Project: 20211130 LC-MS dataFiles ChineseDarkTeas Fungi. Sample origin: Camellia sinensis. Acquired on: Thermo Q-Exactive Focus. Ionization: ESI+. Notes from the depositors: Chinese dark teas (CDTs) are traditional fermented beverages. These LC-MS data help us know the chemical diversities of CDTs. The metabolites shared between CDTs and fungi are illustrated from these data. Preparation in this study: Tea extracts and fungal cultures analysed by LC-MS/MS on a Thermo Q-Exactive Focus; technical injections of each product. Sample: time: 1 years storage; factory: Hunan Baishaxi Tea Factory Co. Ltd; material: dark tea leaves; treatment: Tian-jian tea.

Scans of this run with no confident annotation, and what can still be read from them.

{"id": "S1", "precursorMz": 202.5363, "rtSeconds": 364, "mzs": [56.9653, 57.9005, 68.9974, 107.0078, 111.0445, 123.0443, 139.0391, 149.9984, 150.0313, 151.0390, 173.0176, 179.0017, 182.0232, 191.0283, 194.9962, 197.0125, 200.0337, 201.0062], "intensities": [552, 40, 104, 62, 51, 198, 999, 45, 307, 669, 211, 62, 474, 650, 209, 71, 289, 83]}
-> Unassigned.

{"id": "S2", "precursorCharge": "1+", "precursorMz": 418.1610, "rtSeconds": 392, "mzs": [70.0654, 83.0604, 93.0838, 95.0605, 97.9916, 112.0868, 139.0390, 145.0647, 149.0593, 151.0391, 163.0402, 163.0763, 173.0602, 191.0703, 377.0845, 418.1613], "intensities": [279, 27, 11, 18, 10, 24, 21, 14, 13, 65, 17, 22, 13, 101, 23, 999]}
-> Fragments with one fitting formula: 139.0390 C7H7O3+, 112.0868 C5H10N3+, 95.0605 C5H7N2+, 83.0604 C4H7N2+, 70.0654 C4H8N+.

{"id": "S3", "precursorCharge": "1+", "precursorMz": 558.3168, "rtSeconds": 998, "mzs": [60.0812, 86.0968, 104.1071, 499.2430, 558.3170], "intensities": [27, 98, 465, 582, 999], "annotation": ["C3H10N+", "C5H12N+", "C5H14NO+", "C23H41NaO8P+ loss of C3H9N", "C26H50NNaO8P+ precursor"]}
-> Ion C26H50NNaO8P+, likely [M+Na]+ of C26H50NO8P; structure open. Estimated probability 0.72.

{"id": "S4", "precursorCharge": "1+", "precursorMz": 344.3159, "rtSeconds": 1036, "mzs": [57.0705, 70.0655, 88.0759, 106.0867, 283.2620, 344.3162], "intensities": [24, 57, 389, 40, 124, 999], "annotation": ["C4H9+", "C4H8N+", "C4H10NO+", "C4H12NO2+", "", "C20H42NO3+ precursor"]}
-> [M+H]+ of C20H41NO3; a weak lead is N,N-bis(2-hydroxyethyl)hexadecanamide, CCCCCCCCCCCCCCCC(=O)N(CCO)CCO or something close to it. Class: Fatty Acyls. Estimated probability 0.66.
Chance of each structure for C20H41NO3 [M+H]+: 0.66 N,N-bis(2-hydroxyethyl)hexadecanamide, CCCCCCCCCCCCCCCC(=O)N(CCO)CCO | 0.04 2-(2-hydroxyethylamino)ethyl hexadecanoate, CCCCCCCCCCCCCCCC(=O)OCCNCCO (in silico) | 0.30 other

{"id": "S5", "precursorCharge": "1+", "precursorMz": 359.3156, "rtSeconds": 1187, "mzs": [55.0548, 57.0704, 62.9612, 67.0545, 71.0858, 79.0588, 81.0701, 82.9560, 85.1012, 95.0857, 97.1014, 109.1010, 123.0654, 232.9305, 267.2674, 285.2799, 341.3052], "intensities": [54, 429, 37, 59, 273, 43, 55, 48, 47, 207, 95, 51, 41, 48, 316, 72, 999], "annotation": ["C4H7+", "C4H9+", "", "C5H7+", "C5H11+", "", "C6H9+", "", "C6H13+", "C7H11+", "C7H13+", "C8H13+", "C4H11O4+", "", "", "C18H37O2+ loss of C3H6O2", "C21H41O3+ loss of H2O"]}
-> Probably MG 18:0, C21H42O4, as [M+H]+. Estimated probability 0.74.
